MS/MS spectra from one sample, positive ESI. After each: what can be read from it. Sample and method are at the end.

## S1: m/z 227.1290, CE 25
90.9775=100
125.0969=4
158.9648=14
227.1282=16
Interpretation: Ion formula probably C12H19O4+. Possibly formed in the source. Some main peaks are unassigned, so the spectrum may be mixed. The spectrum may be mixed. Retention 13.4 min.

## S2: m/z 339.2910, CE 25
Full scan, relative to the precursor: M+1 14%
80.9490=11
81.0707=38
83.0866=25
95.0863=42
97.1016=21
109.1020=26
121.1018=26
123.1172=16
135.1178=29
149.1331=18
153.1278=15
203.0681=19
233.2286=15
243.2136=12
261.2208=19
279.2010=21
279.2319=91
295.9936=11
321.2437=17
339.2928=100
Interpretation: The ion is C21H39O3+. Confidence 1.00. Retention 13.4 min.
Annotated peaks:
  m/z 339.2928 precursor
  m/z 243.2136 C18H27+
  m/z 233.2286 C17H29+
  m/z 153.1278 C10H17O+
  m/z 149.1331 C11H17+
  m/z 135.1178 C10H15+
  m/z 123.1172 C9H15+
  m/z 121.1018 C9H13+
  m/z 109.1020 C8H13+
  m/z 97.1016 C7H13+
  m/z 95.0863 C7H11+
  m/z 83.0866 C6H11+
  m/z 81.0707 C6H9+

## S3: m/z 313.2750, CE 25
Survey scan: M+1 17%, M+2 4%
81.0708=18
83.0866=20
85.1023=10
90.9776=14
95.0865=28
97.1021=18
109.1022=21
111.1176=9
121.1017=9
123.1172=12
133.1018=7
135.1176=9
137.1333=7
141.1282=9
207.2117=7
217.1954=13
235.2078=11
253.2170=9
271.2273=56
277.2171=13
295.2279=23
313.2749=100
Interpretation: The ion is C19H37O3+. Possibly formed in the source. Confidence 0.99. Retention 13.4 min.
Annotated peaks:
  m/z 313.2749 precursor
  m/z 235.2078 C16H27O+
  m/z 207.2117 C15H27+
  m/z 141.1282 C9H17O+
  m/z 137.1333 C10H17+
  m/z 135.1176 C10H15+
  m/z 133.1018 C10H13+
  m/z 123.1172 C9H15+
  m/z 121.1017 C9H13+
  m/z 111.1176 C8H15+
  m/z 109.1022 C8H13+
  m/z 97.1021 C7H13+
  m/z 95.0865 C7H11+
  m/z 85.1023 C6H13+
  m/z 83.0866 C6H11+
  m/z 81.0708 C6H9+

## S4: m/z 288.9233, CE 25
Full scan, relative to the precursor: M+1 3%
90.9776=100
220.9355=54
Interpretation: Likely inorganic or metal-containing ion. This scan alone may not settle the call. Confidence 0.78. Retention 13.4 min.

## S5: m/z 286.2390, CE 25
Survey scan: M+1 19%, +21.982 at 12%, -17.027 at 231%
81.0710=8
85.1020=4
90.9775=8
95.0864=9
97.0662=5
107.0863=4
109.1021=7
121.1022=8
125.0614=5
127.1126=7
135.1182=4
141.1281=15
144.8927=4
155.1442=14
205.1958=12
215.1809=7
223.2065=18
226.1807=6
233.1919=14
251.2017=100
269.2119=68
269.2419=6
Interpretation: C16H32NO3+; most likely C16H28O3 as [M+NH4]+. No structure assigned. Confidence 0.85. Retention 13.4 min.
Annotated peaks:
  m/z 251.2017 C16H27O2+
  m/z 233.1919 C16H25O+
  m/z 223.2065 C15H27O+
  m/z 215.1809 C16H23+
  m/z 205.1958 C15H25+
  m/z 155.1442 C10H19O+
  m/z 141.1281 C9H17O+
  m/z 135.1182 C10H15+
  m/z 127.1126 C8H15O+
  m/z 125.0614 C7H9O2+
  m/z 121.1022 C9H13+
  m/z 109.1021 C8H13+
  m/z 107.0863 C8H11+
  m/z 97.0662 C6H9O+
  m/z 95.0864 C7H11+
  m/z 85.1020 C6H13+
  m/z 81.0710 C6H9+

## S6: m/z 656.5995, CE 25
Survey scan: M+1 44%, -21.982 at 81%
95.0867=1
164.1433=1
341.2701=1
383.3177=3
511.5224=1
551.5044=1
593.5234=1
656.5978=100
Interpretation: Likely the lipid Cer 41:2;O2 (C41H79NO3, [M+Na]+). Another ion of the same compound would help confirm this. Confidence 0.90. Retention 13.4 min.
Annotated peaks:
  m/z 656.5978 precursor
  m/z 164.1433 C9H19NNa+
  m/z 95.0867 C7H11+

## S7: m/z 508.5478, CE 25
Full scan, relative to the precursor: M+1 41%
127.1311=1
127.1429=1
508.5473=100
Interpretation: The ion is C34H70NO+. This scan alone may not settle the call. Retention 13.4 min.

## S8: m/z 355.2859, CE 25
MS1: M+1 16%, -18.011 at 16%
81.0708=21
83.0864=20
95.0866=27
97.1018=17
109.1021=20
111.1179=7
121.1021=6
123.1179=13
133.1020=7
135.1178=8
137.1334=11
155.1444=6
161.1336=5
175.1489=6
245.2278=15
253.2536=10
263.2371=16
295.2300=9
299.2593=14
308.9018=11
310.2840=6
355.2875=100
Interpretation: The ion is C21H39O4+. This scan alone may not settle the call. Confidence 0.97. Retention 13.5 min.
Annotated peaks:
  m/z 355.2875 precursor
  m/z 295.2300 C18H31O3+
  m/z 245.2278 C18H29+
  m/z 175.1489 C13H19+
  m/z 161.1336 C12H17+
  m/z 155.1444 C10H19O+
  m/z 137.1334 C10H17+
  m/z 135.1178 C10H15+
  m/z 133.1020 C10H13+
  m/z 123.1179 C9H15+
  m/z 121.1021 C9H13+
  m/z 111.1179 C8H15+
  m/z 109.1021 C8H13+
  m/z 97.1018 C7H13+
  m/z 95.0866 C7H11+
  m/z 83.0864 C6H11+
  m/z 81.0708 C6H9+

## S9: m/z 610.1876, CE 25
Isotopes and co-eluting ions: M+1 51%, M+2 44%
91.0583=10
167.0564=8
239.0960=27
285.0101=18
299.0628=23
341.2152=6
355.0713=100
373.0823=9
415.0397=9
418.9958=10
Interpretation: Likely siloxane background ion. Confidence 0.95. Retention 13.5 min.

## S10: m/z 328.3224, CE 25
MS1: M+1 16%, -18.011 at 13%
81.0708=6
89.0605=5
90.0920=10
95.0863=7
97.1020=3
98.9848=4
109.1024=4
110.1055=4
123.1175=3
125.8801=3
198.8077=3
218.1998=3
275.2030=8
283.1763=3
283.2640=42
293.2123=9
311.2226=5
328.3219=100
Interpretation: Ion formula probably C20H42NO2+. This spectrum alone may not be enough to confirm it. Retention 13.5 min.

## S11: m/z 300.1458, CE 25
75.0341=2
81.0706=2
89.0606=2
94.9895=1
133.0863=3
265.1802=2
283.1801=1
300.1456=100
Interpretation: Ion formula probably C14H22NO6+. This spectrum alone may not be enough to confirm it. The spectrum may be mixed. Retention 13.5 min.

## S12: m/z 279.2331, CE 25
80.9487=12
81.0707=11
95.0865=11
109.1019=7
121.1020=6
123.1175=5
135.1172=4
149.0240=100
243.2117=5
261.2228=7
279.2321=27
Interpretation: The ion is C18H31O2+. The spectrum may be mixed. Retention 13.5 min.

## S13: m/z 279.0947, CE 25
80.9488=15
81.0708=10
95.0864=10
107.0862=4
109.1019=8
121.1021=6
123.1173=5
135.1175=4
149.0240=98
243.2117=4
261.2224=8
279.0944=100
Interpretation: Ion formula probably C18H16OP+. This scan alone may not settle the call. The spectrum may be mixed. Retention 13.5 min.

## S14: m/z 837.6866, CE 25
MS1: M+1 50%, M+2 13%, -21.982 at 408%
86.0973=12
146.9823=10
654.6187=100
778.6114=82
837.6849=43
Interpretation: The ion is C47H95N2NaO6P+. Retention 13.5 min.

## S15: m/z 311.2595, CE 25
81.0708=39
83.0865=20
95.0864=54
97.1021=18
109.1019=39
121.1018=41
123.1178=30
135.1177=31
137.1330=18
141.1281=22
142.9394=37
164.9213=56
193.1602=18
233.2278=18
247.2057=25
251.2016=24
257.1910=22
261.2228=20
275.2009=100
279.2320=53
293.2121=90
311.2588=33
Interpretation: Ion formula probably C19H35O3+. This spectrum alone may not be enough to confirm it. Confidence 0.78. The spectrum may be mixed. Retention 13.5 min.
Annotated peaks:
  m/z 311.2588 precursor
  m/z 261.2228 C18H29O+
  m/z 233.2278 C17H29+
  m/z 193.1602 C13H21O+
  m/z 141.1281 C9H17O+
  m/z 137.1330 C10H17+
  m/z 135.1177 C10H15+
  m/z 123.1178 C9H15+
  m/z 121.1018 C9H13+
  m/z 109.1019 C8H13+
  m/z 97.1021 C7H13+
  m/z 95.0864 C7H11+
  m/z 83.0865 C6H11+
  m/z 81.0708 C6H9+

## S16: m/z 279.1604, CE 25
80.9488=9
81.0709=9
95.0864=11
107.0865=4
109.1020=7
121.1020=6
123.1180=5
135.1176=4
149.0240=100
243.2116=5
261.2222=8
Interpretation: C16H23O4+; most likely C16H22O4 as [M+H]+. No structure assigned. Likely class: Benzene and substituted derivatives. Confidence 1.00. The spectrum may be mixed. Retention 13.5 min.
Annotated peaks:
  m/z 149.0240 C8H5O3+
  m/z 135.1176 C10H15+
  m/z 123.1180 C9H15+
  m/z 121.1020 C9H13+
  m/z 109.1020 C8H13+
  m/z 107.0865 C8H11+
  m/z 95.0864 C7H11+
  m/z 81.0709 C6H9+
Structure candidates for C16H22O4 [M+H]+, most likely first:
  Dibutyl phthalate, CCCCOC(=O)c1ccccc1C(=O)OCCCC (0.30)
  Diisobutyl phthalate, CC(C)COC(=O)c1ccccc1C(=O)OCC(C)C (0.06)
  Di-tert-butyl phthalate, CC(C)(C)OC(=O)c1ccccc1C(=O)OC(C)(C)C (0.04)
  di-sec-butyl phthalate, CCC(C)OC(=O)c1ccccc1C(=O)OC(C)CC (0.04)
  bis(2-methylpropyl) benzene-1,4-dicarboxylate, CC(C)COC(=O)c1ccc(C(=O)OCC(C)C)cc1 (0.03)
  none of these (0.53)

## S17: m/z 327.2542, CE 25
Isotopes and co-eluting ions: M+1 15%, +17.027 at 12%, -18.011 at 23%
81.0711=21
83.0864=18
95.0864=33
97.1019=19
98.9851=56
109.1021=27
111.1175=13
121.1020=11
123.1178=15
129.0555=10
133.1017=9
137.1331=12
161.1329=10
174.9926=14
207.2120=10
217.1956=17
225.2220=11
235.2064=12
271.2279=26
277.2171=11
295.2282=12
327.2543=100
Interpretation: The ion is C19H35O4+. This scan alone may not settle the call. Confidence 0.95. Retention 13.5 min.
Annotated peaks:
  m/z 327.2543 precursor
  m/z 295.2282 C18H31O3+
  m/z 207.2120 C15H27+
  m/z 161.1329 C12H17+
  m/z 137.1331 C10H17+
  m/z 133.1017 C10H13+
  m/z 129.0555 C6H9O3+
  m/z 123.1178 C9H15+
  m/z 121.1020 C9H13+
  m/z 111.1175 C8H15+
  m/z 109.1021 C8H13+
  m/z 97.1019 C7H13+
  m/z 95.0864 C7H11+
  m/z 83.0864 C6H11+
  m/z 81.0711 C6H9+

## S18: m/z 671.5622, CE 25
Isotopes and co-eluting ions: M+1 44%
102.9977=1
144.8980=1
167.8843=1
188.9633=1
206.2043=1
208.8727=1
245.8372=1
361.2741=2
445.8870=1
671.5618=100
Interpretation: Likely inorganic or metal-containing ion. Confidence 0.65. Retention 13.5 min.

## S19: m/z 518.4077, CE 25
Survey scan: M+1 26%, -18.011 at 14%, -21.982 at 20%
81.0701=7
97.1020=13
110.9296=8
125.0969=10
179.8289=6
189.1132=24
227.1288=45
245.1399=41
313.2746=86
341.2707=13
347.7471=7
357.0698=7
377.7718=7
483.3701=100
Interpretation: The ion is C28H56NO7+. Retention 13.5 min.

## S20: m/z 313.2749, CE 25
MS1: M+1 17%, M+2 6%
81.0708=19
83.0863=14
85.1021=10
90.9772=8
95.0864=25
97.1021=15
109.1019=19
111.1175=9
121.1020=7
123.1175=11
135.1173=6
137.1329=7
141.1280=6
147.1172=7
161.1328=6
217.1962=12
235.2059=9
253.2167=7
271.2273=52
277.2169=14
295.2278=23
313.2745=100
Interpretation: The ion is C19H37O3+. Possibly formed in the source. Confidence 0.99. Retention 13.5 min.
Annotated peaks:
  m/z 313.2745 precursor
  m/z 217.1962 C16H25+
  m/z 161.1328 C12H17+
  m/z 147.1172 C11H15+
  m/z 141.1280 C9H17O+
  m/z 137.1329 C10H17+
  m/z 135.1173 C10H15+
  m/z 123.1175 C9H15+
  m/z 121.1020 C9H13+
  m/z 111.1175 C8H15+
  m/z 109.1019 C8H13+
  m/z 97.1021 C7H13+
  m/z 95.0864 C7H11+
  m/z 85.1021 C6H13+
  m/z 83.0863 C6H11+
  m/z 81.0708 C6H9+

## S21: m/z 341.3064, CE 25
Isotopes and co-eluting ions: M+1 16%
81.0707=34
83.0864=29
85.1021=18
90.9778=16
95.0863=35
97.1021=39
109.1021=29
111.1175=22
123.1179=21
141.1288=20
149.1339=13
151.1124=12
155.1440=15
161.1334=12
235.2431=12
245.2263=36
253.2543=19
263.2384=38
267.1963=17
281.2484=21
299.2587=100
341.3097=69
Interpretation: C21H41O3+; most likely C21H40O3 as [M+H]+. No structure assigned. Confidence 0.84. Retention 13.5 min.
Annotated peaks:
  m/z 341.3097 precursor
  m/z 263.2384 C18H31O+
  m/z 253.2543 C17H33O+
  m/z 235.2431 C17H31+
  m/z 161.1334 C12H17+
  m/z 155.1440 C10H19O+
  m/z 151.1124 C10H15O+
  m/z 149.1339 C11H17+
  m/z 141.1288 C9H17O+
  m/z 123.1179 C9H15+
  m/z 111.1175 C8H15+
  m/z 109.1021 C8H13+
  m/z 97.1021 C7H13+
  m/z 95.0863 C7H11+
  m/z 85.1021 C6H13+
  m/z 83.0864 C6H11+
  m/z 81.0707 C6H9+

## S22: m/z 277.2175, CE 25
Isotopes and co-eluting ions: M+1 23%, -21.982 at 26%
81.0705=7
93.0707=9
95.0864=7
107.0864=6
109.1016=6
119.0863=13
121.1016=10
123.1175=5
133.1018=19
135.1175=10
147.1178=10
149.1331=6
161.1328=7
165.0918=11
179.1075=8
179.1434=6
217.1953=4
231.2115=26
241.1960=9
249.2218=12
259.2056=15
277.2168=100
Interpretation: The ion is C18H29O2+. Confidence 1.00. Retention 13.5 min.
Annotated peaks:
  m/z 277.2168 precursor
  m/z 179.1075 C11H15O2+
  m/z 165.0918 C10H13O2+
  m/z 149.1331 C11H17+
  m/z 147.1178 C11H15+
  m/z 135.1175 C10H15+
  m/z 133.1018 C10H13+
  m/z 123.1175 C9H15+
  m/z 121.1016 C9H13+
  m/z 119.0863 C9H11+
  m/z 109.1016 C8H13+
  m/z 107.0864 C8H11+
  m/z 95.0864 C7H11+
  m/z 93.0707 C7H9+
  m/z 81.0705 C6H9+

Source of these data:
Organism or sample type: Mus musculus
Acquired on: Thermo Q Exactive Plus Orbitrap
Study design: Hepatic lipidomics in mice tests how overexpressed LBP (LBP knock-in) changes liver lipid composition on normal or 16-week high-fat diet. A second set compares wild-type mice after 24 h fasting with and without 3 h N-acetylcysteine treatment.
Genotype: LBP overexpression knock-in (LBP KI/KI)
Method: positive mode, reversed phase C18
Treatment: normal diet
Time: 16 weeks
Material: liver
Project: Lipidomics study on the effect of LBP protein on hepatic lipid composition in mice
